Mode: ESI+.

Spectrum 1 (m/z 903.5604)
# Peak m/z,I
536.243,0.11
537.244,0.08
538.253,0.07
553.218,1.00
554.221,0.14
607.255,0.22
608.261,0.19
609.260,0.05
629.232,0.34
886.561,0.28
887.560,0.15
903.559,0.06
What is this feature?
Tentative composition C55H75N4O7+. This ion alone may not settle the call. Confidence 0.59. RT 685 s.
Peak assignments: m/z 903.559 precursor | m/z 886.561 C55H74N4O6+• | m/z 608.261 C37H38NO7+ | m/z 607.255 C35H35N4O6+ | m/z 553.218 C34H33O7+ | m/z 538.253 C29H36N3O7+ | m/z 536.243 C34H34NO5+

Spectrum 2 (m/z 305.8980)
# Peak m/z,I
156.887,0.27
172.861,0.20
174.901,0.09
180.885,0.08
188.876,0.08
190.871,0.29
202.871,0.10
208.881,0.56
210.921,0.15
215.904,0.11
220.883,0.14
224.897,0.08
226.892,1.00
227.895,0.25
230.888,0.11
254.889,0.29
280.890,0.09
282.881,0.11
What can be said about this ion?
Likely inorganic or metal-containing ion. This scan alone may not settle the call. Confidence 0.63. RT 752 s.

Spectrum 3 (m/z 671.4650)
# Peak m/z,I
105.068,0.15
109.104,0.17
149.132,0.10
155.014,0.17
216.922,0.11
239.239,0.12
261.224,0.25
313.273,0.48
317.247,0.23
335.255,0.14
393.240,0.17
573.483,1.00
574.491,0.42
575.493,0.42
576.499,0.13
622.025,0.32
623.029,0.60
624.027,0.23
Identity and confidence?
Tentative composition C37H68O8P+. This scan alone may not settle the call. RT 739 s.

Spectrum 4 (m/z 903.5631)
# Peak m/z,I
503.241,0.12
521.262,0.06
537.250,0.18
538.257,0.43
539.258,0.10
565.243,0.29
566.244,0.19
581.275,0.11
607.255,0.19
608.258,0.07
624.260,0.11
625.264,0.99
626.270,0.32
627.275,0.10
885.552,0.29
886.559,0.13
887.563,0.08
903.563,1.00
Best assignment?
Tentative composition C55H75N4O7+. This spectrum alone may not be enough to confirm it. Confidence 0.64. RT 727 s.
Structure candidates for C55H74N4O7 [M+H]+, most likely first: 10% C=Cc1c(C)c2cc3nc(c4c5nc(cc6[nH]c(cc1[nH]2)c(C)c6CC)C(C)=C5C(=O)OC4(O)C(=O)OC)C(CCC(=O)OCC=C(C)CCCC(C)CCCC(C)CCCC(C)C)C3C | 90% something else
Peak assignments: m/z 903.563 precursor | m/z 886.559 C55H74N4O6+• | m/z 885.552 C55H73N4O6+ loss of H2O | m/z 625.264 C35H37N4O7+ | m/z 624.260 C35H36N4O7+• | m/z 607.255 C35H35N4O6+ | m/z 581.275 C34H37N4O5+ | m/z 565.243 C33H33N4O5+ | m/z 537.250 C32H33N4O4+ | m/z 521.262 C30H37N2O6+

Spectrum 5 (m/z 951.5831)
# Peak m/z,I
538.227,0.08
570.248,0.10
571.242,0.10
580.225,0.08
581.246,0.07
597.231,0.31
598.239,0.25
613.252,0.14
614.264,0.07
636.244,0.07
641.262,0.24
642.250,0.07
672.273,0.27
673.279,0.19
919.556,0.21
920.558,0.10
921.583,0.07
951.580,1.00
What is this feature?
Losses from the precursor: CH4O to 919.556. No confident formula. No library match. RT 678 s.

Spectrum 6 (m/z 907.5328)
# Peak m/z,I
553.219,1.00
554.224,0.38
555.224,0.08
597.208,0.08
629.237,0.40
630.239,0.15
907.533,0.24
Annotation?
Tentative composition C55H72N4NaO6+. Confidence 0.51. RT 684 s.
Structure candidates for C55H72N4O6 [M+Na]+, most likely first: 12% Pheophytin-b, C=Cc1c(C)c2cc3nc(c4c5[nH]c(cc6nc(cc1[nH]2)C(C=O)=C6CC)c(C)c5C(=O)C4C(=O)OC)C(CCC(=O)OCC=C(C)CCCC(C)CCCC(C)CCCC(C)C)C3C | 88% something else
Peak assignments: m/z 907.533 precursor | m/z 597.208 C34H30N4NaO5+

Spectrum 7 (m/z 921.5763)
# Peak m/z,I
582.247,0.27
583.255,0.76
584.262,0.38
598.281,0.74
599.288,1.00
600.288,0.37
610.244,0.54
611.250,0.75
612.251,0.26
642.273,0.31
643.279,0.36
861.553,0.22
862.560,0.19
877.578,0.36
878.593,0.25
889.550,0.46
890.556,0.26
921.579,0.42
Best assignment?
Losses from the precursor: CH4O to 889.550, C2H4O2 to 861.553. No confident formula. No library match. RT 692 s.

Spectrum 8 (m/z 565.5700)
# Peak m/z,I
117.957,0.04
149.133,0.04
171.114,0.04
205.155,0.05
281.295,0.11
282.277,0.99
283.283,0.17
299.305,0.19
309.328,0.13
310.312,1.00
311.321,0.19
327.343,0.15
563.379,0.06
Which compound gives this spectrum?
Ion formula C36H73N2O2+; adduct and structure open. This scan alone may not settle the call. RT 690 s.

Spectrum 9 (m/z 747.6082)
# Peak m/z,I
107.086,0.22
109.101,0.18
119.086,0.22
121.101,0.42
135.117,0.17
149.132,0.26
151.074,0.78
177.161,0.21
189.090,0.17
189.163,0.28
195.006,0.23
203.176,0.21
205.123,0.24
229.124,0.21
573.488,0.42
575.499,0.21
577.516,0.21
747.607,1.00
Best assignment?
Fragments with one fitting formula: 149.132 C11H17+, 135.117 C10H15+, 121.101 C9H13+, 119.086 C9H11+, 109.101 C8H13+, 107.086 C8H11+. No confident formula. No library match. RT 730 s.

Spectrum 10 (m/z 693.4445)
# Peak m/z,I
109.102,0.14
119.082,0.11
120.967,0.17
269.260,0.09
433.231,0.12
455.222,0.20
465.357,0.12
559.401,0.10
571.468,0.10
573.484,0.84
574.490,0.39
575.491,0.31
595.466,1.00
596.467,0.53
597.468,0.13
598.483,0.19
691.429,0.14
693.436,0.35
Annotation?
Likely the lipid PA 34:3 (C37H67O8P, [M+Na]+). Confidence 0.74. RT 695 s.
Peak assignments: m/z 595.466 C37H64NaO4+ loss of H3PO4 | m/z 573.484 C35H66NaO4+ loss of C2HO4P | m/z 571.468 C35H64NaO4+ loss of C2H3O4P | m/z 465.357 C28H49O5+ | m/z 433.231 C19H39NaO7P+

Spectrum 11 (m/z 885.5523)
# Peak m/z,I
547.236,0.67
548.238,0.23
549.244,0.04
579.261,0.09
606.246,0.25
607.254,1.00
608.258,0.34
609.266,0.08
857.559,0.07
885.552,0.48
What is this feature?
Ion C55H73N4O6+, likely [M+H]+ of C55H72N4O6; structure open. Confidence 0.90. RT 686 s.
Structure candidates for C55H72N4O6 [M+H]+, most likely first: 30% C=CC1=C(C)C2=NC1=CC1=NC(=C(CC)C1=CO)C=c1[nH]c3c(c1C)C(=O)C(C(=O)OC)C=3C1=NC(=C2)C(C)C1CCC(=O)OCC=C(C)CCCC(C)CCCC(C)CCCC(C)C | 7% C=CC1=C(C)C2=NC1=CC1=NC(=CC3=NC4=C(C5=NC(=C2)C(C)C5CCC(=O)OCC=C(C)CCCC(C)CCCC(C)CCCC(C)C)C(O)(C(=O)OC)C(=O)C4=C3C)C(CC)=C1C | 4% C=CC1=C2C=C3N=C(C=c4[nH]c5c(c4C)C(=O)C(C(=O)OC)C=5C4=NC(=CC(=N2)C1=CO)C(C)C4CCC(=O)OCC=C(C)CCCC(C)CCCC(C)CCCC(C)C)C(CC)=C3C | 59% something else
Peak assignments: m/z 885.552 precursor | m/z 857.559 C54H73N4O5+ loss of CO | m/z 607.254 C35H35N4O6+ | m/z 606.246 C35H34N4O6+• | m/z 579.261 C34H35N4O5+ | m/z 547.236 C33H31N4O4+

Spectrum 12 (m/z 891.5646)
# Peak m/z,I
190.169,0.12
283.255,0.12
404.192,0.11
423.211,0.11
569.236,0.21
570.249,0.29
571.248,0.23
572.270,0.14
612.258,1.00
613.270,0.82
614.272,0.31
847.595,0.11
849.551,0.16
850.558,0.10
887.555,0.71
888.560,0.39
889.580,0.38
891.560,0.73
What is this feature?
Losses from the precursor: C2H2O to 849.551. No confident formula. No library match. RT 671 s.

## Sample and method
Source: Acer (maple)
Mass spectrometer: maXis
Material: maple leaves
Extract: DCM:MeOH 2:1
Method: maXis Q-TOF, C18, positive ESI
Dataset: 3DAtta texana fungus garden
